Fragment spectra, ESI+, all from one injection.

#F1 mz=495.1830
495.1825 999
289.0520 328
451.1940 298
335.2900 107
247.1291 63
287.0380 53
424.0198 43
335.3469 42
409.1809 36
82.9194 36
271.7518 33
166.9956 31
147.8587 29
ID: C22H32NaO11+; most likely C22H32O11 as [M+Na]+. No structure assigned. This scan alone may not settle the call. RT = 4.3 min.
Assigned peaks: m/z 495.1825 precursor; m/z 451.1940 C21H32NaO9+ (CO2 lost); m/z 289.0520 C9H14NaO9+; m/z 287.0380 C9H12NaO9+; m/z 166.9956 C5H4NaO5+

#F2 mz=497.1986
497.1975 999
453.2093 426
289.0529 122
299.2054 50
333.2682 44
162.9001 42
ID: C22H34NaO11+; most likely C22H34O11 as [M+Na]+. No structure assigned. This scan alone may not settle the call. RT = 4.4 min.
Assigned peaks: m/z 497.1975 precursor; m/z 453.2093 C21H34NaO9+ (CO2 lost); m/z 289.0529 C9H14NaO9+

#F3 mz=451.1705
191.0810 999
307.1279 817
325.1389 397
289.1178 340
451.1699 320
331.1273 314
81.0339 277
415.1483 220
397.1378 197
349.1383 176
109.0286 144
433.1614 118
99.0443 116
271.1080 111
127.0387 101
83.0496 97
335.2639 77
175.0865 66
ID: Best ion formula, uncertain: C21H27N2O9+. This ion alone may not settle the call. RT = 4.4 min.
Assigned peaks: m/z 451.1699 precursor; m/z 433.1614 C21H25N2O8+ (H2O lost); m/z 415.1483 C21H23N2O7+ (2 H2O lost); m/z 349.1383 C17H21N2O6+ (C4H6O3 lost); m/z 331.1273 C14H21NO8+•; m/z 325.1389 C15H21N2O6+ (C6H6O3 lost); m/z 307.1279 C15H19N2O5+ (C6H8O4 lost); m/z 289.1178 C15H17N2O4+ (C6H10O5 lost); m/z 271.1080 C15H15N2O3+ (C6H12O6 lost); m/z 191.0810 C10H11N2O2+; m/z 175.0865 C10H11N2O+; m/z 127.0387 C6H7O3+; m/z 109.0286 C6H5O2+; m/z 99.0443 C5H7O2+; m/z 83.0496 C5H7O+; m/z 81.0339 C5H5O+

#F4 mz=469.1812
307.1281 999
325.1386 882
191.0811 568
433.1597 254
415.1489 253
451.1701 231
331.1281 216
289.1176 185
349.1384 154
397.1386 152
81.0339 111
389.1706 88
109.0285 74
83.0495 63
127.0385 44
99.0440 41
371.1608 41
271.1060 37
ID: Best ion formula, uncertain: C21H29N2O10+. RT = 4.4 min.
Assigned peaks: m/z 451.1701 C21H27N2O9+ (H2O lost); m/z 433.1597 C21H25N2O8+ (2 H2O lost); m/z 415.1489 C21H23N2O7+ (3 H2O lost); m/z 397.1386 C21H21N2O6+ (H8O4 lost); m/z 389.1706 C20H25N2O6+ (CH4O4 lost); m/z 371.1608 C20H23N2O5+ (CH6O5 lost); m/z 349.1384 C17H21N2O6+ (C4H8O4 lost); m/z 331.1281 C17H19N2O5+ (C4H10O5 lost); m/z 325.1386 C15H21N2O6+ (C6H8O4 lost); m/z 307.1281 C15H19N2O5+ (C6H10O5 lost); m/z 289.1176 C15H17N2O4+ (C6H12O6 lost); m/z 191.0811 C10H11N2O2+; m/z 127.0385 C6H7O3+; m/z 109.0285 C6H5O2+; m/z 99.0440 C5H7O2+; m/z 83.0495 C5H7O+; m/z 81.0339 C5H5O+

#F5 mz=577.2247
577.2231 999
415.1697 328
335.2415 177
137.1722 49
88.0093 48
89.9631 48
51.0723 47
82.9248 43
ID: Best ion formula, uncertain: C27H38NaO12+. This scan alone may not settle the call. RT = 4.5 min

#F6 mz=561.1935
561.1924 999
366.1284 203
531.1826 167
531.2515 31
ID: Best ion formula, uncertain: C26H34NaO12+. RT = 4.5 min.
Assigned peaks: m/z 561.1924 precursor; m/z 531.1826 C25H32NaO11+ (CH2O lost); m/z 366.1284 C16H23NaO8+•

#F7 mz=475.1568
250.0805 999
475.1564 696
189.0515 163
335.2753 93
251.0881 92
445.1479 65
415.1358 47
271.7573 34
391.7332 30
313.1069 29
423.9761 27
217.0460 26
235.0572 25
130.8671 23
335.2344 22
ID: C22H28NaO10+; most likely C22H28O10 as [M+Na]+. No structure assigned. RT = 4.6 min.
Possible structures for C22H28O10 [M+Na]+ (probability): COc1cc(C(=O)C(CO)Oc2c(OC)cc(CC(O)CO)cc2OC)cc(OC)c1O (in silico) (0.15); not listed (0.85)
Assigned peaks: m/z 475.1564 precursor; m/z 445.1479 C21H26NaO9+ (CH2O lost); m/z 415.1358 C20H24NaO8+ (C2H4O2 lost); m/z 251.0881 C11H16NaO5+; m/z 250.0805 C11H15NaO5+•; m/z 189.0515 C9H10NaO3+

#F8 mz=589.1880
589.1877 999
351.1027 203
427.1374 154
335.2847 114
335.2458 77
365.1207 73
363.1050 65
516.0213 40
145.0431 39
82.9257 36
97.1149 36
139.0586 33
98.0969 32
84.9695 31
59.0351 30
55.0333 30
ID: Ion formula C27H34NaO13+; adduct and structure open. This scan alone may not settle the call. RT = 4.6 min

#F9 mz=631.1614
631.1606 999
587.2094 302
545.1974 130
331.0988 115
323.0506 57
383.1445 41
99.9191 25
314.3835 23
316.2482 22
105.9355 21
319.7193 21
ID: Best ion formula, uncertain: C28H32NaO15+. This scan alone may not settle the call. RT = 4.7 min

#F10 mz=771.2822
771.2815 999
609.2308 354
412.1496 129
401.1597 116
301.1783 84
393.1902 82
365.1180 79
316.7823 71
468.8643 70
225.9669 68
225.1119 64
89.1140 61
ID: C37H48NaO16+; most likely C37H48O16 as [M+Na]+. No structure assigned. This scan alone may not settle the call. RT = 4.7 min.
Possible structures for C37H48O16 [M+Na]+ (probability): COc1cc(C(O)C(CO)Oc2c(OC)cc(C3Oc4c(OC)cc(CCCO)cc4C3CO)cc2OC)ccc1OC1OC(CO)C(O)C(O)C1O (in silico) (0.11); COc1cc(CC2COC(c3cc(OC)c(OC(CO)C(O)c4ccc(OC5OC(CO)C(O)C(O)C5O)c(OC)c4)c(OC)c3)C2CO)ccc1O (in silico) (0.06); not listed (0.83)
Assigned peaks: m/z 771.2815 precursor; m/z 609.2308 C31H38NaO11+ (C6H10O5 lost); m/z 412.1496 C21H25NaO7+•; m/z 401.1597 C22H25O7+; m/z 365.1180 C25H17O3+; m/z 301.1783 C17H26NaO3+; m/z 225.1119 C12H17O4+

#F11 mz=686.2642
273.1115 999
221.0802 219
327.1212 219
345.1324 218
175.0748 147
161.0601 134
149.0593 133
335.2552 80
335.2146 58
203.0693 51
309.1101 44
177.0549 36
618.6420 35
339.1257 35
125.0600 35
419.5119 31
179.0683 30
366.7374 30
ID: Tentatively COc1cc(C2Oc3c(OC)cc(C=COC4OC(CO)C(O)C(O)C4O)cc3C2CO)ccc1OC1OC(CO)C(O)C(O)C1O or a related isomer (C31H40O16, [M+NH4]+). Class: 2-arylbenzofuran flavonoids. RT = 4.9 min.
Possible structures for C31H40O16 [M+NH4]+ (probability): COc1cc(C2Oc3c(OC4OC(CO)C(O)C(O)C4O)cc(CCC=O)cc3C2CO)ccc1OC1OC(CO)C(O)C(O)C1O (in silico) (0.07); COc1cc(C2Oc3c(OC)cc(C=COC4OC(CO)C(O)C(O)C4O)cc3C2CO)ccc1OC1OC(CO)C(O)C(O)C1O (0.06); not listed (0.87)
Assigned peaks: m/z 345.1324 C19H21O6+; m/z 273.1115 C16H17O4+; m/z 221.0802 C12H13O4+; m/z 175.0748 C11H11O2+; m/z 161.0601 C10H9O2+; m/z 149.0593 C9H9O2+

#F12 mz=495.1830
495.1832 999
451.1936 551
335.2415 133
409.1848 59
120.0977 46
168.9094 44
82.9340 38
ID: C22H32NaO11+; most likely C22H32O11 as [M+Na]+. No structure assigned. This scan alone may not settle the call. RT = 5.0 min.
Assigned peaks: m/z 495.1832 precursor; m/z 451.1936 C21H32NaO9+ (CO2 lost); m/z 409.1848 C19H30NaO8+ (C3H2O3 lost)

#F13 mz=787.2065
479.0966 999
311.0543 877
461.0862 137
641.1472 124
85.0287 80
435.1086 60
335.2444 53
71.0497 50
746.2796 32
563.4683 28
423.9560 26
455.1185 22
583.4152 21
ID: Best ion formula, uncertain: C37H39O19+. This scan alone may not settle the call. RT = 5.0 min.
Possible structures (probability): COc1cc(C=CC(=O)OCC2OC(Oc3c(-c4ccc(O)cc4)oc4cc(OC5OC(CO)C(O)C(O)C5O)cc(O)c4c3=O)C(O)C(O)C2O)ccc1O as [M+H]+ (0.19); Cyanidin 3-(6''-ferulylglucoside)-5-glucoside, COc1cc(C=CC(=O)OCC2OC(Oc3cc4c(OC5OC(CO)C(O)C(O)C5O)cc(O)cc4[o+]c3-c3ccc(O)c(O)c3)C(O)C(O)C2O)ccc1O as [M]+ (0.03); not listed (0.78)
Assigned peaks: m/z 479.0966 C25H19O10+; m/z 461.0862 C25H17O9+; m/z 435.1086 C24H19O8+; m/z 311.0543 C17H11O6+; m/z 85.0287 C4H5O2+; m/z 71.0497 C4H7O+

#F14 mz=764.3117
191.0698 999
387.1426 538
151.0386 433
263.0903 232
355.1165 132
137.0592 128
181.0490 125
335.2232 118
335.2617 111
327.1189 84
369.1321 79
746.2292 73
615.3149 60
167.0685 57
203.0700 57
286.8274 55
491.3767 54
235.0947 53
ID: Tentatively COc1cc(C2OC(c3cc(OC)c(OC(CO)C(O)c4ccc(OC5OC(CO)C(O)C(O)C5O)c(OC)c4)c(OC)c3)C3COCC23)ccc1O or a related isomer (C37H46O16, [M+NH4]+). RT = 5.0 min.
Assigned peaks: m/z 615.3149 C34H47O10+ (C3H3NO6 lost); m/z 387.1426 C21H23O7+; m/z 369.1321 C21H21O6+; m/z 355.1165 C20H19O6+; m/z 335.2617 C24H33N+•; m/z 335.2232 C20H31O4+; m/z 263.0903 C14H15O5+; m/z 203.0700 C12H11O3+; m/z 191.0698 C11H11O3+; m/z 181.0490 C9H9O4+; m/z 151.0386 C8H7O3+; m/z 137.0592 C8H9O2+

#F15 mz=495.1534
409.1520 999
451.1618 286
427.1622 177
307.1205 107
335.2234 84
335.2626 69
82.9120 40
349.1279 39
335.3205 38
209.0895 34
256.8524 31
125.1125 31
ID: Losses from the precursor: C3H2O3 to 409.1520. Formula candidates: C22H28N2O9P+ (67% of fragment height). RT = 5.0 min

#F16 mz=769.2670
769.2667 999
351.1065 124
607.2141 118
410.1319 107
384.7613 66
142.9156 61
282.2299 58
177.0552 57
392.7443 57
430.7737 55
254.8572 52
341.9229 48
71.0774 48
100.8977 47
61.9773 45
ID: Best ion formula, uncertain: C37H46NaO16+. RT = 5.1 min

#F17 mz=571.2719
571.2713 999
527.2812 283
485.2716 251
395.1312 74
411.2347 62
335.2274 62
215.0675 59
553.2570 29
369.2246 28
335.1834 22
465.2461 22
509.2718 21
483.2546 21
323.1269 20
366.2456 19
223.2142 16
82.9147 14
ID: C26H44NaO12+; most likely C26H44O12 as [M+Na]+. No structure assigned. RT = 5.2 min.
Assigned peaks: m/z 571.2713 precursor; m/z 527.2812 C25H44NaO10+ (CO2 lost); m/z 509.2718 C25H42NaO9+ (CH2O3 lost); m/z 485.2716 C23H42NaO9+ (C3H2O3 lost); m/z 483.2546 C23H40NaO9+ (C3H4O3 lost); m/z 465.2461 C23H38NaO8+ (C3H6O4 lost); m/z 411.2347 C20H36NaO7+ (C6H8O5 lost); m/z 395.1312 C17H24NaO9+ (C9H20O3 lost); m/z 369.2246 C18H34NaO6+; m/z 335.1834 C17H28NaO5+; m/z 215.0675 C11H12NaO3+

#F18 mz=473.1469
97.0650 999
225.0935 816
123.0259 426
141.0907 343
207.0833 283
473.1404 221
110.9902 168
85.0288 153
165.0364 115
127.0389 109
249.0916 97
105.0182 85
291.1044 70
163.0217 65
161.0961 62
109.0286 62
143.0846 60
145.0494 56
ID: Formula candidates: C21H29O10S+ (91% of fragment height). If right, neutral C21H28O10S, [M+H]+. If C21H29O10S+: peaks explained: 291.1044 C16H19O3S+, 249.0916 C17H13O2+, 225.0935 C12H17O2S+, 207.0833 C12H15OS+, 165.0364 C9H9OS+, 163.0217 C9H7OS+, 161.0961 C11H13O+, 145.0494 C6H9O4+, 141.0907 C8H13O2+, 127.0389 C6H7O3+, 123.0259 C7H7S+, 110.9902 C5H3OS+, 109.0286 C6H5O2+, 105.0182 C3H5O4+, 97.0650 C6H9O+, 85.0288 C4H5O2+. RT = 5.4 min

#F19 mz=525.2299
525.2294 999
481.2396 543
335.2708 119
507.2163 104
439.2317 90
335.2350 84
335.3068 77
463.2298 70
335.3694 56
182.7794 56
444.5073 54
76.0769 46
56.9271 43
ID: Best ion formula, uncertain: C24H38NaO11+. RT = 5.4 min.
Assigned peaks: m/z 525.2294 precursor; m/z 481.2396 C23H38NaO9+ (CO2 lost); m/z 463.2298 C23H36NaO8+ (CH2O3 lost); m/z 439.2317 C21H36NaO8+ (C3H2O3 lost); m/z 335.2350 C22H32NaO+ (C2H6O10 lost)

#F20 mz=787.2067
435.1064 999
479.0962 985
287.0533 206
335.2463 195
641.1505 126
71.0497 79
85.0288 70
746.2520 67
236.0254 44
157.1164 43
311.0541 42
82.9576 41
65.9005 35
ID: Best ion formula, uncertain: C37H39O19+. This scan alone may not settle the call. RT = 5.5 min.
Assigned peaks: m/z 641.1505 C31H29O15+ (C6H10O4 lost); m/z 479.0962 C25H19O10+; m/z 435.1064 C24H19O8+; m/z 311.0541 C17H11O6+; m/z 85.0288 C4H5O2+; m/z 71.0497 C4H7O+

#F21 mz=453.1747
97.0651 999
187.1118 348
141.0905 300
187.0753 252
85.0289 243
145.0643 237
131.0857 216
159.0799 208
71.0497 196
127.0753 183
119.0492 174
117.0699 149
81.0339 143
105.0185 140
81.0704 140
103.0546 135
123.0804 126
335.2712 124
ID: C22H29O10+; most likely C22H28O10 as [M+H]+. No structure assigned. RT = 5.7 min.
Assigned peaks: m/z 187.1118 C13H15O+; m/z 187.0753 C12H11O2+; m/z 159.0799 C11H11O+; m/z 145.0643 C10H9O+; m/z 141.0905 C8H13O2+; m/z 131.0857 C10H11+; m/z 127.0753 C7H11O2+; m/z 123.0804 C8H11O+; m/z 119.0492 C8H7O+; m/z 117.0699 C9H9+; m/z 105.0185 C3H5O4+; m/z 103.0546 C8H7+; m/z 97.0651 C6H9O+; m/z 85.0289 C4H5O2+; m/z 81.0704 C6H9+; m/z 81.0339 C5H5O+; m/z 71.0497 C4H7O+

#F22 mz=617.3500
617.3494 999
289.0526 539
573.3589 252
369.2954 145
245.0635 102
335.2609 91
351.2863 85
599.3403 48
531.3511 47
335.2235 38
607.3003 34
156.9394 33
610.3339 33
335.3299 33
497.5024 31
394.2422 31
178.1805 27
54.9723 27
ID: C29H54NaO12+; most likely C29H54O12 as [M+Na]+. No structure assigned. RT = 5.7 min.
Assigned peaks: m/z 617.3494 precursor; m/z 599.3403 C29H52NaO11+ (H2O lost); m/z 573.3589 C28H54NaO10+ (CO2 lost); m/z 531.3511 C26H52NaO9+ (C3H2O3 lost); m/z 351.2863 C20H40NaO3+; m/z 335.2235 C20H31O4+; m/z 289.0526 C9H14NaO9+; m/z 245.0635 C8H14NaO7+

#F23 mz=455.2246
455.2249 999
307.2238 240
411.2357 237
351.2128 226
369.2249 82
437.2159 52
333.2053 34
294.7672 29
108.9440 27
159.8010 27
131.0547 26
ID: Best ion formula, uncertain: C21H36NaO9+. RT = 5.7 min.
Assigned peaks: m/z 455.2249 precursor; m/z 437.2159 C21H34NaO8+ (H2O lost); m/z 411.2357 C20H36NaO7+ (CO2 lost); m/z 369.2249 C18H34NaO6+ (C3H2O3 lost); m/z 351.2128 C18H32NaO5+ (C3H4O4 lost); m/z 307.2238 C17H32NaO3+ (C4H4O6 lost)

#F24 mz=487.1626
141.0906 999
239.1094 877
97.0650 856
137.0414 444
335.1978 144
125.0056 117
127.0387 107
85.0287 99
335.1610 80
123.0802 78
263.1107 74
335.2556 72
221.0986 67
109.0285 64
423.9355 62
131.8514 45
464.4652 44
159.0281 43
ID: Best ion formula, uncertain: C25H27O10+. This scan alone may not settle the call. RT = 5.7 min.
Assigned peaks: m/z 159.0281 C6H7O5+; m/z 141.0906 C8H13O2+; m/z 127.0387 C6H7O3+; m/z 123.0802 C8H11O+; m/z 109.0285 C6H5O2+; m/z 97.0650 C6H9O+; m/z 85.0287 C4H5O2+

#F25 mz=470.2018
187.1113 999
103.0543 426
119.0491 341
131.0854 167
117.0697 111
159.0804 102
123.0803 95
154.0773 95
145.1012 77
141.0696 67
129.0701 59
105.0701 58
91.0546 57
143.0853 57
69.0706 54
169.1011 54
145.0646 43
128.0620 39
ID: Best ion formula, uncertain: C22H32NO10+. RT = 5.8 min.
Assigned peaks: m/z 187.1113 C13H15O+; m/z 169.1011 C13H13+; m/z 159.0804 C11H11O+; m/z 145.1012 C11H13+; m/z 145.0646 C10H9O+; m/z 143.0853 C11H11+; m/z 141.0696 C11H9+; m/z 131.0854 C10H11+; m/z 129.0701 C10H9+; m/z 123.0803 C8H11O+; m/z 119.0491 C8H7O+; m/z 117.0697 C9H9+; m/z 105.0701 C8H9+; m/z 103.0543 C8H7+; m/z 91.0546 C7H7+; m/z 69.0706 C5H9+

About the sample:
Organism or sample type: Chamaemelum nobile
Acquired on: Orbitrap Fusion
Study design: Survey of n-butanol extracts of many plant species and tissues (leaf, stem, flower) collected from a botanical garden, analysed by LC-MS/MS for plant peptides and metabolites. Each species and tissue is mostly a single extract, so the design does not support matched comparisons.
Run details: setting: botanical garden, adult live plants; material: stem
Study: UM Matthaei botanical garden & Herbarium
